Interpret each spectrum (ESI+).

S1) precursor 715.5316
201.1232|100 [C9H17N2O3+] / 319.2335|68 [C14H31N4O4+] / 397.3060|57 [C22H41N2O4+] / 401.2394|41 [C18H33N4O6+] / 715.5316|20 [C36H71N6O8+ (precursor)] / 84.0807|13 [C5H10N+] / 183.1127|9 [C9H15N2O2+] / 515.4161|6 [C27H55N4O5+] / 398.3092|5 / 202.1269|5 / 320.2373|4 / 597.4207|4 [C31H57N4O7+] / 165.1023|4 [C9H13N2O+] / 402.2427|4 / 283.1287|3 / 166.0862|3 / 102.0913|3 / 298.2737|2 / 154.0862|2
ID: Tentatively CCCCCCCCCCCCC(=O)N(O)CCCCCNC(=O)CCC(=O)N(O)CCCCCNC(=O)CCC(=O)N(O)CCCCCN or a related isomer (C36H70N6O8, [M+H]+). Likely class: Fatty Acyls. Eluted at 572 s.
Ranked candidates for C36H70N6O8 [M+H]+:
- CCCCCCCCCCCCC(=O)N(O)CCCCCNC(=O)CCC(=O)N(O)CCCCCNC(=O)CCC(=O)N(O)CCCCCN, p=0.31
- CC(C)CCCCCCCCCC(=O)N(O)CCCCCNC(=O)CCC(=O)N(O)CCCCCNC(=O)CCC(=O)N(O)CCCCCN, p=0.29
- something else, p=0.40

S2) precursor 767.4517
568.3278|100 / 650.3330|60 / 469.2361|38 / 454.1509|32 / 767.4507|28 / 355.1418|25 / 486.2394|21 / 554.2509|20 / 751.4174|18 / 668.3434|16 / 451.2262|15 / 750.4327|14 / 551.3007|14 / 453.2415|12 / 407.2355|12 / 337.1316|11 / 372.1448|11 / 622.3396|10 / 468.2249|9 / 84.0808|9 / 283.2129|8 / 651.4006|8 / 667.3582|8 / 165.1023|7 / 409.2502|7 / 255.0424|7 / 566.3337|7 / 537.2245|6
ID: By mass alone: 165.1023 C9H13N2O+, 84.0808 C5H10N+. Eluted at 573 s.

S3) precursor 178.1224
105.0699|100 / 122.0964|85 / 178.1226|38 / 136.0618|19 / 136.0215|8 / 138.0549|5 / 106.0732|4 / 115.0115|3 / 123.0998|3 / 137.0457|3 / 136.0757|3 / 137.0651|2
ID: By mass alone: 122.0964 C8H12N+, 105.0699 C8H9+. Ranked ion formulas (unconfirmed): C11H16NO+ 0.48. Eluted at 575 s.

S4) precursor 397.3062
201.1234|100 [C9H17N2O3+] / 84.0808|19 [C5H10N+] / 298.2741|10 [C18H36NO2+ loss of C4H5NO2] / 165.1024|10 [C9H13N2O+] / 102.0914|9 [C5H12NO+] / 154.0863|8 [C8H12NO2+] / 100.0393|7 [C4H6NO2+] / 202.1271|4 / 183.1129|4 / 138.0914|2 / 397.3066|2 [C22H41N2O4+ (precursor)]
ID: Best ion formula, uncertain: C22H41N2O4+. Eluted at 577 s.

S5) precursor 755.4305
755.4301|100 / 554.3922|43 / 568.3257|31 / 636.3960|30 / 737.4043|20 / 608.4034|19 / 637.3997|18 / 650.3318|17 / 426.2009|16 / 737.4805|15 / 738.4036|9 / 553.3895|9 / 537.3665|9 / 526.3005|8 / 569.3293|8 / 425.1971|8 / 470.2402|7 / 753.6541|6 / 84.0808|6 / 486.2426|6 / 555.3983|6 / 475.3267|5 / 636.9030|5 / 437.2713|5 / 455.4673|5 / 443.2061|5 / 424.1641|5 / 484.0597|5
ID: Losses from the precursor: NH3 to 738.4036. By mass alone: 84.0808 C5H10N+. Eluted at 578 s.

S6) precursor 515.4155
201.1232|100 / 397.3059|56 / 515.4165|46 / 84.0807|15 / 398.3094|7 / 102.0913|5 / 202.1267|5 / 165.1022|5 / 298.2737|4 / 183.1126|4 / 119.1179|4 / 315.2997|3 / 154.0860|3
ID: Ranked ion formulas (unconfirmed): C27H55N4O5+ 0.79. If right, neutral C27H54N4O5, [M+H]+. If C27H55N4O5+: peaks explained: 397.3059 C22H41N2O4+, 298.2737 C18H36NO2+, 201.1232 C9H17N2O3+, 165.1022 C9H13N2O+, 102.0913 C5H12NO+, 84.0807 C5H10N+. Eluted at 579 s.

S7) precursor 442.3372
59.0494|100 [C3H7O+] / 117.0911|51 [C6H13O2+] / 425.1979|32 / 175.1329|13 [C9H19O3+] / 84.0809|10 / 192.7818|8 / 138.0286|8 / 323.8190|8 / 98.9625|6 / 184.8392|6 / 113.8675|6 / 338.2961|6 / 89.9690|6 / 170.0012|6 / 107.0742|6 / 56.0193|5 / 72.8744|5 / 96.0520|5
ID: [M+NH4]+ of C21H44O8; probably PPG (7), CC(O)COC(C)COC(C)COC(C)COC(C)COC(C)COC(C)CO or a near isomer. Eluted at 580 s.
Ranked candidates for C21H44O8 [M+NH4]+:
- PPG (7), CC(O)COC(C)COC(C)COC(C)COC(C)COC(C)COC(C)CO, p=0.44
- OCCCOCCCOCCCOCCCOCCCOCCCOCCCO, p=0.04
- something else, p=0.52

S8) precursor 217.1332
144.0808|100 [C10H10N+ loss of C3H7NO] / 200.1070|15 [C13H14NO+ loss of NH3] / 155.0703|13 / 217.1335|12 [C13H17N2O+ (precursor)] / 145.0840|4 / 150.0774|3 / 173.0808|3 / 162.0773|2
ID: Tentatively C3:0 Tryptamine, CCC(=O)NCCc1c[nH]c2ccccc12 or a related isomer (C13H16N2O, [M+H]+). Likely class: Indoles and derivatives. Eluted at 581 s.
Ranked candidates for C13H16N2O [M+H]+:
- C3:0 Tryptamine, CCC(=O)NCCc1c[nH]c2ccccc12, p=0.28
- something else, p=0.72

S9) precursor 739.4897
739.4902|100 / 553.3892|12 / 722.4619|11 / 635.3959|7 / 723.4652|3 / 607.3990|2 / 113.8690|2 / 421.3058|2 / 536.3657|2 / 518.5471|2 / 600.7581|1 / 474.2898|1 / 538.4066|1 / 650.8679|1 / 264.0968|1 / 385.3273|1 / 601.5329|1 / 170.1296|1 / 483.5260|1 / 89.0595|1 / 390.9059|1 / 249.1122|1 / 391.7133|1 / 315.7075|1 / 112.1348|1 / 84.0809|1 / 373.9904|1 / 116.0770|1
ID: By mass alone: 89.0595 C4H9O2+, 84.0809 C5H10N+. Eluted at 581 s.

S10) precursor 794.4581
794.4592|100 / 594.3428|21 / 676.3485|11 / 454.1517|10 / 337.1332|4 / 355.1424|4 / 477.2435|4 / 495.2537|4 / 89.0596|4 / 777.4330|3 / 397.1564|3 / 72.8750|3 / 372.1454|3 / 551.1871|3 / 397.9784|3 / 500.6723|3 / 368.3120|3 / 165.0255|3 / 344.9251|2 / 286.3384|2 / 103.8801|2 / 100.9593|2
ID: Losses from the precursor: NH3 to 777.4330. By mass alone: 89.0596 C4H9O2+. Commonly read as 89.0596 (polyethylene glycol unit), though other structures fit. Eluted at 581 s.

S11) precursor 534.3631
328.2843|100 [C19H38NO3+] / 402.3218|75 [C22H44NO5+] / 314.2688|52 [C18H36NO3+] / 534.3640|48 [C27H52NO9+ (precursor)] / 310.2743|28 [C19H36NO2+] / 498.3426|27 [C27H48NO7+ loss of 2 H2O] / 292.2637|26 [C19H34NO+] / 201.1234|22 / 460.3271|17 [C24H46NO7+ loss of C3H6O2] / 162.0764|17 [C6H12NO4+] / 81.0699|16 [C6H9+] / 403.3257|15 / 392.2790|15 / 442.3169|14 [C24H44NO6+ loss of C3H8O3] / 406.2954|14 [C24H40NO4+] / 384.3110|13 [C22H42NO4+] / 446.3120|12 [C23H44NO7+ loss of C4H8O2] / 516.3523|12 [C27H50NO8+ loss of H2O] / 329.2874|12 / 424.3057|11 [C24H42NO5+] / 196.1697|11 [C12H22NO+] / 296.2582|10 [C18H34NO2+] / 147.1169|10 [C11H15+] / 410.2906|10 / 95.0855|10 [C7H11+] / 428.3015|9 [C23H42NO6+] / 388.2849|9 [C24H38NO3+] / 444.3328|8 [C24H46NO6+ loss of C3H6O3]
ID: Best ion formula, uncertain: C27H52NO9+. Eluted at 583 s.

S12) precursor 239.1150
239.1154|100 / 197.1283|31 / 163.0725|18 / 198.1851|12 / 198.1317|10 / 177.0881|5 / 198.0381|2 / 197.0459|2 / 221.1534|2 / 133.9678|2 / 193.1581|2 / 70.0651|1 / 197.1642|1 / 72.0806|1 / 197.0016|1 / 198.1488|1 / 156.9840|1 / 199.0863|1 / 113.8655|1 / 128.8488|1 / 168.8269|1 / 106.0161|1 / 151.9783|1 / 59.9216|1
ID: The ion is C13H16N2NaO+. This ion alone may not settle the call. Eluted at 584 s.

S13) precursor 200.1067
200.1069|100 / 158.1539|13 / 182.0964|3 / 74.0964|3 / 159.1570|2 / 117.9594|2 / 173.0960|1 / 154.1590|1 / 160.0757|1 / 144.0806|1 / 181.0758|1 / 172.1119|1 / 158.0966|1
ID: Best ion formula, uncertain: C13H14NO+. Eluted at 584 s.

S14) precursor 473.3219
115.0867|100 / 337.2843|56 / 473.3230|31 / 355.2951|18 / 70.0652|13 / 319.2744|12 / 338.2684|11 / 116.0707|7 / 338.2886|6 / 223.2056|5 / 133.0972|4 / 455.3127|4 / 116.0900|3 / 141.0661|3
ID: Ranked ion formulas (unconfirmed): C24H45N2O7+ 0.85. If right, neutral C24H44N2O7, [M+H]+. If C24H45N2O7+: assigned ions: 455.3127 C24H43N2O6+, 355.2951 C20H39N2O3+, 338.2684 C20H36NO3+, 337.2843 C20H37N2O2+, 319.2744 C20H35N2O+, 223.2056 C15H27O+, 133.0972 C5H13N2O2+, 116.0707 C5H10NO2+, 115.0867 C5H11N2O+, 70.0652 C4H8N+. Eluted at 587 s.

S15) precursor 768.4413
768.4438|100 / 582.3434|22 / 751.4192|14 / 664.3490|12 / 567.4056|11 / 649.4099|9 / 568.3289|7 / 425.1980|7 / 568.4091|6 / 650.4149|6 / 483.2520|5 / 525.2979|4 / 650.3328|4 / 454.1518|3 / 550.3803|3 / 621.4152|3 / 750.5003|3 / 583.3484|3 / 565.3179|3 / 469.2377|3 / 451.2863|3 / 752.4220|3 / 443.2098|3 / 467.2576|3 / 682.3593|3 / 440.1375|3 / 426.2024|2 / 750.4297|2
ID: Losses from the precursor: H2O to 750.4297. Eluted at 589 s.

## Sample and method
Organism: Micromonospora chokoriensis
MS platform: Q Exactive
Preparation in this study: Bligh and Dyer liquid-liquid extraction of agar-grown cultures; dried lower layer reconstituted in methanol; LC-MS/MS on Q Exactive.
Study design: Micromonospora chokoriensis strains were grown on A1 agar and extracted to look for desferrioxamine and ferrioxamine siderophores.
Medium: A1 agar
Extract: Bligh and Dyer extraction, lower layer, methanol reconstituted
Method: Q Exactive
Project: Micromonospora DesFerrioxamines
